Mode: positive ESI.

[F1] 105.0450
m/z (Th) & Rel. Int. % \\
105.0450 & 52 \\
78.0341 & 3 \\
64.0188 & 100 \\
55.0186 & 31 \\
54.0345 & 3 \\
Best ion formula, uncertain: C6H5N2+. A better scan would help confirm this. (p = 0.89). Elutes at 671 s.
Annotated peaks: 105.0450 = precursor; 64.0188 = C4H2N+ (C2H3N lost)

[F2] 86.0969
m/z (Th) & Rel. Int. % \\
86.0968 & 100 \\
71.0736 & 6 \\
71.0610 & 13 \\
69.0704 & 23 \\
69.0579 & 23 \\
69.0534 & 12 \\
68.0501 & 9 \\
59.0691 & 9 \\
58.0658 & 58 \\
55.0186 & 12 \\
Likely formula C5H11N ([M+H]+, ion C5H12N+). (p = 0.78). Elutes at 671 s.
Annotated peaks: 86.0968 = precursor; 69.0704 = C5H9+ (NH3 lost); 58.0658 = C3H8N+ (C2H4 lost)

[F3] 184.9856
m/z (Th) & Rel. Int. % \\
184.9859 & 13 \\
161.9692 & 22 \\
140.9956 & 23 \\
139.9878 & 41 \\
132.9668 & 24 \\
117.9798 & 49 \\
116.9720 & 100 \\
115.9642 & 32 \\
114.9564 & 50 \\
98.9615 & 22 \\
Likely inorganic or metal-containing ion. (p = 0.80). Elutes at 672 s.

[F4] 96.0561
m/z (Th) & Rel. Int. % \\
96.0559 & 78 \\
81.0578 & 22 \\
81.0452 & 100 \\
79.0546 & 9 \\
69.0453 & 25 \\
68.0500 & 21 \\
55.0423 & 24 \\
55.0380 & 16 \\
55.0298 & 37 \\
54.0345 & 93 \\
Best ion formula, uncertain: C4H6N3+. (p = 0.70). Elutes at 673 s.
Candidates for C4H5N3 [M+H]+, with the chance of each: 0.14 2-aminopyrimidine, Nc1ncccn1; 0.86 other
Annotated peaks: 96.0559 = precursor; 69.0453 = C3H5N2+ (HCN lost); 55.0298 = C2H3N2+ (C2H3N lost); 54.0345 = C3H4N+ (CH2N2 lost)

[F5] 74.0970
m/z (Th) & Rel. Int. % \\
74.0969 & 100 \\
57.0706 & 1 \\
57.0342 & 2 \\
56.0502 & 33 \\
Best ion formula, uncertain: C4H12N+. Elutes at 673 s.

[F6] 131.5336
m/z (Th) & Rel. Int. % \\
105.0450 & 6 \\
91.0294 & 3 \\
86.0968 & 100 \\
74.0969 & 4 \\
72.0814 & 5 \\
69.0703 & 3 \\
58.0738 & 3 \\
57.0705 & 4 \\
No confident match or formula. Elutes at 674 s.

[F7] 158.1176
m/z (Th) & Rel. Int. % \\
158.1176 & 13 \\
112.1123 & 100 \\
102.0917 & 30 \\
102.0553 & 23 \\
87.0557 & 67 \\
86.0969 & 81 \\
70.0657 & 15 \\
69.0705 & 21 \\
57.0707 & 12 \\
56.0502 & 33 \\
Likely formula C8H15NO2 ([M+H]+, ion C8H16NO2+). (p = 0.86). Elutes at 675 s.
Candidates for C8H15NO2 [M+H]+, with the chance of each: 0.13 2-(ethenylamino)-4-methylpentanoic acid, C=CNC(CC(C)C)C(=O)O; 0.04 2-methyl-4-(2-methylpropyl)-1,3-oxazolidin-5-one, CC(C)CC1NC(C)OC1=O; 0.83 other
Annotated peaks: 158.1176 = precursor; 112.1123 = C7H14N+ (CH2O2 lost); 102.0917 = C5H12NO+ (C3H4O lost); 102.0553 = C4H8NO2+ (C4H8 lost); 86.0969 = C5H12N+ (C3H4O2 lost); 70.0657 = C4H8N+ (C4H8O2 lost); 69.0705 = C5H9+ (C3H7NO2 lost); 57.0707 = C4H9+ (C4H7NO2 lost); 56.0502 = C3H6N+ (C5H10O2 lost)

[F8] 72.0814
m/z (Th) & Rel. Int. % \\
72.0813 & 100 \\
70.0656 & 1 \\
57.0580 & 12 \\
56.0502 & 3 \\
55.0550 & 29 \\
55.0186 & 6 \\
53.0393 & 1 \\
Likely formula C4H9N ([M+H]+, ion C4H10N+). (p = 0.90). Elutes at 675 s.
Candidates, with the chance of each: 0.42 Pyrrolidine, C1CCNC1 as [M+H]+; 0.05 1-amino-2-methylpropan-2-ol, CC(C)(O)CN as [M+H-H2O]+; 0.53 other
Annotated peaks: 72.0813 = precursor; 56.0502 = C3H6N+ (CH4 lost); 55.0550 = C4H7+ (NH3 lost)

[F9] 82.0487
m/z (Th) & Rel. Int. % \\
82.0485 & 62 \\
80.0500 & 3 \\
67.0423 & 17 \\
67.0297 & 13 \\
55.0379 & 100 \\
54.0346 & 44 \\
Neutral losses: HCN to 55.0379. Elutes at 676 s.

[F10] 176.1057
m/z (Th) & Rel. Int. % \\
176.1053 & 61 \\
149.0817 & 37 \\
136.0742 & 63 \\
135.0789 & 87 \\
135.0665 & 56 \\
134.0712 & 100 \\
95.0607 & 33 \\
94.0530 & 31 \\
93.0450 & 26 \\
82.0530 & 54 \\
Fragments with one fitting formula: 134.0712 C7H8N3+. Elutes at 676 s.

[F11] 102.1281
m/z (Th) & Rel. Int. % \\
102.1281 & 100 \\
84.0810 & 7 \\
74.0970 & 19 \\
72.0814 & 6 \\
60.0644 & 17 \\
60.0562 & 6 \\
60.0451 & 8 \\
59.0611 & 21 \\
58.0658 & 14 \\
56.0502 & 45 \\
Composition C6H16N+; not identified further. Elutes at 677 s.

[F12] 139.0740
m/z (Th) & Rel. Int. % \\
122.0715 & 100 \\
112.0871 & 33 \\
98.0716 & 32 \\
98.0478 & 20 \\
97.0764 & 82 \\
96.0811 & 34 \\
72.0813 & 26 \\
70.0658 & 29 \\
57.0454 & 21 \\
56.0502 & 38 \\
Fragments with one fitting formula: 97.0764 C5H9N2+, 72.0813 C4H10N+, 70.0658 C4H8N+. Often a marker: 70.0658 (proline immonium); isomers are possible. Elutes at 677 s.

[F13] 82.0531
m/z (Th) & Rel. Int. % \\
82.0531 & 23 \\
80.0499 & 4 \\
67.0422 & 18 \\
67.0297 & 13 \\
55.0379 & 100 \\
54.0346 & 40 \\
Fragments with one fitting formula: 67.0297 C3H3N2+, 54.0346 C3H4N+. Elutes at 678 s.

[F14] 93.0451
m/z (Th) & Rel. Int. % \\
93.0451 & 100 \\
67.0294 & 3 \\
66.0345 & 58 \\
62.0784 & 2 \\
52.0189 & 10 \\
Likely formula C5H4N2 ([M+H]+, ion C5H5N2+). (p = 0.85). Elutes at 680 s.
Annotated peaks: 93.0451 = precursor; 67.0294 = C3H3N2+ (C2H2 lost); 66.0345 = C4H4N+ (HCN lost); 52.0189 = C3H2N+ (C2H3N lost)

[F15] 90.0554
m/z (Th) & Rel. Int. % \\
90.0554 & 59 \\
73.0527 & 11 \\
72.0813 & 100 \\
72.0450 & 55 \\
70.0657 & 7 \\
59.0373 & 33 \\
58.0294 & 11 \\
Best ion formula, uncertain: C3H8NO2+. (p = 0.80). Elutes at 680 s.
Candidates for C3H7NO2 [M+H]+, with the chance of each: 0.12 Lactamide, CC(O)C(N)=O; 0.88 other
Annotated peaks: 90.0554 = precursor; 72.0450 = C3H6NO+ (H2O lost); 58.0294 = C2H4NO+ (CH4O lost)

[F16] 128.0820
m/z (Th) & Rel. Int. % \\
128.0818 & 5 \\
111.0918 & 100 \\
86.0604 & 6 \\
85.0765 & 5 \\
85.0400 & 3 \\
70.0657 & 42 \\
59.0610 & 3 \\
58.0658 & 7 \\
Best ion formula, uncertain: C5H10N3O+. Some main peaks are unassigned, so the spectrum may be mixed. Elutes at 681 s.

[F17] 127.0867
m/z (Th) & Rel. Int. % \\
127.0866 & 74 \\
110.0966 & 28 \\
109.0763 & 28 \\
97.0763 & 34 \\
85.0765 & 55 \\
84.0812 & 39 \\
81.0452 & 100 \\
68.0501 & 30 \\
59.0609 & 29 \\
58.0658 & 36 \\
Likely formula C6H10N2O ([M+H]+, ion C6H11N2O+). (p = 0.84). Elutes at 682 s.
Annotated peaks: 127.0866 = precursor; 109.0763 = C6H9N2+ (H2O lost); 97.0763 = C5H9N2+ (CH2O lost); 85.0765 = C4H9N2+ (C2H2O lost); 84.0812 = C5H10N+ (HNCO lost); 81.0452 = C4H5N2+ (C2H6O lost); 68.0501 = C4H6N+ (C2H5NO lost); 59.0609 = C2H7N2+ (C4H4O lost); 58.0658 = C3H8N+ (C3H3NO lost)

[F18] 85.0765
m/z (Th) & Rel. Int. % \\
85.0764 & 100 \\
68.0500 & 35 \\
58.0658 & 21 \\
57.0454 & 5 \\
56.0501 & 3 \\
Likely formula C4H8N2 ([M+H]+, ion C4H9N2+). (p = 0.71). Elutes at 682 s.
Candidates for C4H8N2 [M+H]+, with the chance of each: 0.06 4-aminobutanenitrile, N#CCCCN; 0.04 2-methylpropane-1,3-diimine, CC(C=N)C=N; 0.90 other
Annotated peaks: 85.0764 = precursor; 68.0500 = C4H6N+ (NH3 lost); 58.0658 = C3H8N+ (HCN lost); 57.0454 = C2H5N2+ (C2H4 lost); 56.0501 = C3H6N+ (CH3N lost)

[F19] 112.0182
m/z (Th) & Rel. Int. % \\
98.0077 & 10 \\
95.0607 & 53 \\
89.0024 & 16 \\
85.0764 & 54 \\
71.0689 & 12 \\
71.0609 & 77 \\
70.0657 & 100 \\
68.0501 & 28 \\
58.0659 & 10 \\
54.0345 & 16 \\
Unknown. Elutes at 683 s.

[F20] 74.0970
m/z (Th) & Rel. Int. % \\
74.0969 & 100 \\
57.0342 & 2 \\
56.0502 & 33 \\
Best ion formula, uncertain: C4H12N+. Elutes at 684 s.

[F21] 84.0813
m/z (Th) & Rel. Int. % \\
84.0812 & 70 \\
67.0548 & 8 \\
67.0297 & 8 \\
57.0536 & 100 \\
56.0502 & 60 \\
Likely formula C5H9N ([M+H]+, ion C5H10N+). Elutes at 686 s.

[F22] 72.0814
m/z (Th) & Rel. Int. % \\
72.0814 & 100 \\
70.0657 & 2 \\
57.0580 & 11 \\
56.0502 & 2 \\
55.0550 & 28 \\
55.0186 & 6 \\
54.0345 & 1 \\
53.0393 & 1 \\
Likely formula C4H9N ([M+H]+, ion C4H10N+). (p = 0.89). Elutes at 686 s.
Candidates, with the chance of each: 0.42 Pyrrolidine, C1CCNC1 as [M+H]+; 0.05 1-amino-2-methylpropan-2-ol, CC(C)(O)CN as [M+H-H2O]+; 0.53 other
Annotated peaks: 72.0814 = precursor; 56.0502 = C3H6N+ (CH4 lost); 55.0550 = C4H7+ (NH3 lost)

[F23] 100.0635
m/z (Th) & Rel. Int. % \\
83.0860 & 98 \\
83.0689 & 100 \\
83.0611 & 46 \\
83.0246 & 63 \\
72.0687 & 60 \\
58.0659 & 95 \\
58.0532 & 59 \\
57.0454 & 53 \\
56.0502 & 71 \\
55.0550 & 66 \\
Neutral losses: CO to 72.0687, C2H2O to 58.0532. Fragments with one fitting formula: 83.0611 C4H7N2+, 58.0659 C3H8N+, 57.0454 C2H5N2+, 56.0502 C3H6N+, 55.0550 C4H7+. Elutes at 688 s.

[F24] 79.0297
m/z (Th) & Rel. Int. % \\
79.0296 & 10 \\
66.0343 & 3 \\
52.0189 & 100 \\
Likely formula C4H2N2 ([M+H]+, ion C4H3N2+). A better scan would help confirm this. (p = 0.89). Elutes at 689 s.
Candidates for C4H2N2 [M+H]+, with the chance of each: 0.30 fumaronitrile, N#CC=CC#N; 0.70 other
Annotated peaks: 79.0296 = precursor; 52.0189 = C3H2N+ (HCN lost)

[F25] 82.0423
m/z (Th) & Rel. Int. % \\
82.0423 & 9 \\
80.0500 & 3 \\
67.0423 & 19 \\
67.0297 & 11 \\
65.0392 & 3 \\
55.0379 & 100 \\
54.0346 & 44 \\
Fragments with one fitting formula: 67.0297 C3H3N2+, 54.0346 C3H4N+. Elutes at 689 s.

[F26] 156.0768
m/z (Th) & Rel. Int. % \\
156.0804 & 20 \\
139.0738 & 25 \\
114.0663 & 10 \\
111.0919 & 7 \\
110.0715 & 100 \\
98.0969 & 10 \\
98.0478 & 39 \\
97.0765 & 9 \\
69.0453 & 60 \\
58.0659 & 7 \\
[M+H]+ of C6H9N3O2, probably histidine, NC(Cc1c[nH]cn1)C(=O)O. (p = 0.77). Elutes at 689 s.
Candidates for C6H9N3O2 [M+H]+, with the chance of each: 0.77 histidine, NC(Cc1c[nH]cn1)C(=O)O; 0.23 other
Annotated peaks: 139.0738 = C6H9N3O+•; 114.0663 = C4H8N3O+ (C2H2O lost); 110.0715 = C5H8N3+ histidine immonium; 97.0765 = C5H9N2+ (CHNO2 lost); 69.0453 = C3H5N2+ (C3H5NO2 lost); 58.0659 = C3H8N+ (C3H2N2O2 lost)

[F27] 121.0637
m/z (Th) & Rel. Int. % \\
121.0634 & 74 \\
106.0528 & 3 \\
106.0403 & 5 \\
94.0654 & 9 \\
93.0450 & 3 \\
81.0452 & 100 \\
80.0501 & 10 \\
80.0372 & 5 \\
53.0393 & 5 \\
Fragments with one fitting formula: 81.0452 C4H5N2+, 80.0501 C5H6N+. Elutes at 690 s.

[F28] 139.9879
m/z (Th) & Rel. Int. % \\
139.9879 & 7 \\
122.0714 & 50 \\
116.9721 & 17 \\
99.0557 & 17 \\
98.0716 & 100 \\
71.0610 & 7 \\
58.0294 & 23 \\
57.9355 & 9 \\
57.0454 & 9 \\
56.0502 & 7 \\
Unassigned. Elutes at 690 s.

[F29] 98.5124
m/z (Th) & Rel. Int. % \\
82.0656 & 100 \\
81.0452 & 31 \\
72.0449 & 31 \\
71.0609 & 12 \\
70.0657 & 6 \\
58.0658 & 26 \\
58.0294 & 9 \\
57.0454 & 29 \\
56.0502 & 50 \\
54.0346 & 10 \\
No annotation. Elutes at 691 s.

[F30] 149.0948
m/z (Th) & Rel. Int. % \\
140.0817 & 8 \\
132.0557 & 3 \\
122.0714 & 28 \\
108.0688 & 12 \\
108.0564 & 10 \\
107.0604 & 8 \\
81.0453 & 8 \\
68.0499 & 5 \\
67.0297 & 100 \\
Fragments with one fitting formula: 107.0604 C6H7N2+, 81.0453 C4H5N2+. Elutes at 692 s.

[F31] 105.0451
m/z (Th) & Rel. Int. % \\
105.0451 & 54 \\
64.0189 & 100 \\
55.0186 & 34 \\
Best ion formula, uncertain: C6H5N2+. A better scan would help confirm this. (p = 0.89). Elutes at 692 s.
Annotated peaks: 105.0451 = precursor; 64.0189 = C4H2N+ (C2H3N lost)

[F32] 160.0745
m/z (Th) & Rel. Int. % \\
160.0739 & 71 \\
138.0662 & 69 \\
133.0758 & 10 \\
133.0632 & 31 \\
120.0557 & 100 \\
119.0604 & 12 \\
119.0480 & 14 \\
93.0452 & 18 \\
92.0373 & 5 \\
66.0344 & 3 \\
Neutral losses: HCN to 133.0632. Fragments with one fitting formula: 119.0604 C7H7N2+. Elutes at 692 s.

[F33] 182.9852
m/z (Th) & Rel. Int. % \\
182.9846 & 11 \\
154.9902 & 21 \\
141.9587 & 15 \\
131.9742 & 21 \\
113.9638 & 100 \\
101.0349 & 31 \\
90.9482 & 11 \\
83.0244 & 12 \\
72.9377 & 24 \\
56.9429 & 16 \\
Reads as iron adduct ion (FeC5H7N2O2+). (p = 0.89). Elutes at 693 s.

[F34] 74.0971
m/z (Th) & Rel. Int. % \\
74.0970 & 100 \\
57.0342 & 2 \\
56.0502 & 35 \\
Best ion formula, uncertain: C4H12N+. Elutes at 694 s.

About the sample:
MS platform: Q Exactive Plus
Method: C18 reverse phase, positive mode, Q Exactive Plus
Run type: blank
Study: Universtiy of Oklahoma USA soils 2019
Repository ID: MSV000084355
